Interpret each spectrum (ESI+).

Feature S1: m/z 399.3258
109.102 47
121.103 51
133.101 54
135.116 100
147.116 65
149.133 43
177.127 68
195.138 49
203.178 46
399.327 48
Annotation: Ion formula probably C27H43O2+. Confidence 0.82. Retention 7.7 min.
Peak assignments: m/z 399.327 precursor; m/z 195.138 C12H19O2+; m/z 177.127 C12H17O+; m/z 149.133 C11H17+; m/z 147.116 C11H15+; m/z 135.116 C10H15+; m/z 133.101 C10H13+

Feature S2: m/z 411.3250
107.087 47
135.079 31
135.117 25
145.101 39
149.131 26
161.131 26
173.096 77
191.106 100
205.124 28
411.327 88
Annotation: The ion is C28H43O2+. A better scan would help confirm this. Retention 8.0 min.

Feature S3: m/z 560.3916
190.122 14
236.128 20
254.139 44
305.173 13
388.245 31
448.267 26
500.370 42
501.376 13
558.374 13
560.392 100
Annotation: Likely formula C31H55NO6 ([M+Na]+, ion C31H55NNaO6+). Confidence 0.84. Retention 8.3 min.
Peak assignments: m/z 560.392 precursor; m/z 500.370 C29H51NNaO4+ (C2H4O2 lost); m/z 448.267 C23H39NNaO6+; m/z 388.245 C21H35NNaO4+; m/z 305.173 C16H26NaO4+; m/z 254.139 C13H20NO4+; m/z 236.128 C13H18NO3+; m/z 190.122 C12H16NO+

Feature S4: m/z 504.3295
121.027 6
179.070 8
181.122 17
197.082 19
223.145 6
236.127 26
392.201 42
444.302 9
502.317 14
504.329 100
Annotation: Ion formula probably C27H47NNaO6+. A better scan would help confirm this. Confidence 0.72. Retention 7.5 min.
Peak assignments: m/z 504.329 precursor; m/z 236.127 C13H18NO3+; m/z 181.122 C11H17O2+; m/z 179.070 C10H11O3+; m/z 121.027 C5H6NaO2+

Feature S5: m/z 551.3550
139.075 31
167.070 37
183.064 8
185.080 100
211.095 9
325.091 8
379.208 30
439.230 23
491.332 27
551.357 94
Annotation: Likely formula C29H52O8 ([M+Na]+, ion C29H52NaO8+). Confidence 0.81. Retention 8.1 min.
Peak assignments: m/z 551.357 precursor; m/z 491.332 C27H48NaO6+ (C2H4O2 lost); m/z 439.230 C21H36NaO8+; m/z 379.208 C19H32NaO6+; m/z 211.095 C9H16NaO4+; m/z 185.080 C9H13O4+; m/z 183.064 C7H12NaO4+; m/z 167.070 C9H11O3+; m/z 139.075 C8H11O2+

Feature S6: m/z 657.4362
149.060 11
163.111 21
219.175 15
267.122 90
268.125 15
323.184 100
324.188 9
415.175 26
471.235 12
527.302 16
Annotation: Tentatively CC(C)(C)c1cc(CCC(=O)OCC(CO)(CO)COC(=O)CCc2cc(C(C)(C)C)c(O)c(C(C)(C)C)c2)cc(C(C)(C)C)c1O (C39H60O8, [M+H]+). Confidence 0.64. Retention 7.5 min.
Candidates for C39H60O8 [M+H]+, with the chance of each: 64% CC(C)(C)c1cc(CCC(=O)OCC(CO)(CO)COC(=O)CCc2cc(C(C)(C)C)c(O)c(C(C)(C)C)c2)cc(C(C)(C)C)c1O; 7% CC(C)(C)c1cc(CCC(=O)OCC(C)(COC(=O)CCc2cc(C(C)(C)C)c(O)c(C(C)(C)C)c2)C(O)O)cc(C(C)(C)C)c1O; 29% other
Peak assignments: m/z 527.302 C31H43O7+; m/z 415.175 C23H27O7+; m/z 323.184 C18H27O5+; m/z 267.122 C14H19O5+; m/z 219.175 C15H23O+; m/z 163.111 C11H15O+; m/z 149.060 C9H9O2+

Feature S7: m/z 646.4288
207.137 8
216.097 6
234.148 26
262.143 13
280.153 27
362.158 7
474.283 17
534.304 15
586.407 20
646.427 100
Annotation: Ion formula probably C35H61NNaO8+. A better scan would help confirm this. Confidence 0.71. Retention 8.2 min.
Peak assignments: m/z 646.427 precursor; m/z 586.407 C33H57NNaO6+ (C2H4O2 lost); m/z 534.304 C27H45NNaO8+; m/z 474.283 C25H41NNaO6+; m/z 362.158 C17H25NNaO6+; m/z 262.143 C15H20NO3+; m/z 234.148 C14H20NO2+; m/z 207.137 C13H19O2+

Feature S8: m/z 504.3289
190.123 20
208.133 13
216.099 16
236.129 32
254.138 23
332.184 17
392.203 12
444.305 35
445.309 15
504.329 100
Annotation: Ion formula probably C27H47NNaO6+. Confidence 0.61. Retention 7.6 min.
Peak assignments: m/z 504.329 precursor; m/z 392.203 C19H31NNaO6+; m/z 332.184 C17H27NNaO4+; m/z 254.138 C13H20NO4+; m/z 236.129 C13H18NO3+; m/z 216.099 C11H15NNaO2+; m/z 208.133 C12H18NO2+; m/z 190.123 C12H16NO+

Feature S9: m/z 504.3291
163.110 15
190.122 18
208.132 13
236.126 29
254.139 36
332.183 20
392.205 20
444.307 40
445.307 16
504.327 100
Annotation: Ion formula probably C27H47NNaO6+. Confidence 0.61. Retention 7.6 min.
Peak assignments: m/z 504.327 precursor; m/z 444.307 C25H43NNaO4+ (C2H4O2 lost); m/z 392.205 C19H31NNaO6+; m/z 332.183 C17H27NNaO4+; m/z 254.139 C13H20NO4+; m/z 236.126 C11H19NNaO3+; m/z 208.132 C12H18NO2+; m/z 190.122 C12H16NO+

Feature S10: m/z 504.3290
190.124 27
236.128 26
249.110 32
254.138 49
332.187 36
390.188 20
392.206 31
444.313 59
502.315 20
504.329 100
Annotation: Ion formula probably C27H47NNaO6+. Confidence 0.58. Retention 7.5 min.
Peak assignments: m/z 504.329 precursor; m/z 444.313 C27H42NO4+ (H5NaO2 lost); m/z 392.206 C19H31NNaO6+; m/z 390.188 C19H29NNaO6+; m/z 254.138 C13H20NO4+; m/z 249.110 C12H18NaO4+; m/z 236.128 C13H18NO3+

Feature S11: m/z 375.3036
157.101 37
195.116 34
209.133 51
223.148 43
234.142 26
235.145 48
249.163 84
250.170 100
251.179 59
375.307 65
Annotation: Ion formula probably C28H39+. Another ion of the same compound would help confirm this. Confidence 0.72. Retention 8.0 min.
Peak assignments: m/z 375.307 precursor; m/z 251.179 C19H23+; m/z 249.163 C19H21+; m/z 223.148 C17H19+; m/z 209.133 C16H17+; m/z 195.116 C15H15+; m/z 157.101 C12H13+

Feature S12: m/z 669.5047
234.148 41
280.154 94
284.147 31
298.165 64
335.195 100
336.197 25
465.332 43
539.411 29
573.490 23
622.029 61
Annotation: Candidate ion formulas, none certain: C37H69N2O8+ (score 0.20, explains 77%). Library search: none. Retention 8.3 min.

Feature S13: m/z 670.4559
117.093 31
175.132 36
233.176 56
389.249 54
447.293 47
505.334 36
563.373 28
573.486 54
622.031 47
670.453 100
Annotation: No confident formula. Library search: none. Retention 8.0 min.

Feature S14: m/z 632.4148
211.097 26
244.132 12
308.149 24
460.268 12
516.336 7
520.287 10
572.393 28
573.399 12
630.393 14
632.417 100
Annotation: Mass differences fit C2H4O2 to 572.393. No confident formula. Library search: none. Retention 8.2 min.

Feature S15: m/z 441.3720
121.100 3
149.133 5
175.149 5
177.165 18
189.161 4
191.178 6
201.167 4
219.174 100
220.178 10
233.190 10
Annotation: Likely formula C30H48O2 ([M+H]+, ion C30H49O2+). A better scan would help confirm this. Confidence 0.81. Retention 7.7 min.
Candidates for C30H48O2 [M+H]+, with the chance of each: 18% Soyaspongenol C, CC1(C)C=CC2(C)CCC3(C)C(=CCC4C5(C)CCC(O)C(C)(CO)C5CCC43C)C2C1; 5% CC1(C)CCC2(C)CCC3(C)C(=CC=C4C5(C)CC(O)C(O)C(C)(C)C5CCC43C)C2C1; 77% other
Peak assignments: m/z 233.190 C16H25O+; m/z 219.174 C15H23O+; m/z 177.165 C13H21+; m/z 149.133 C11H17+

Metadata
Organism: Atta texana
MS platform: maXis
Setting: fungus garden layer A
Method: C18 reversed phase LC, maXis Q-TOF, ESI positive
Extract: dichloromethane-methanol (2:1)
Material: fungus garden
Study: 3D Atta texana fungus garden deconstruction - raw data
Keywords: Atta texana, Fungus-growing Atta texana
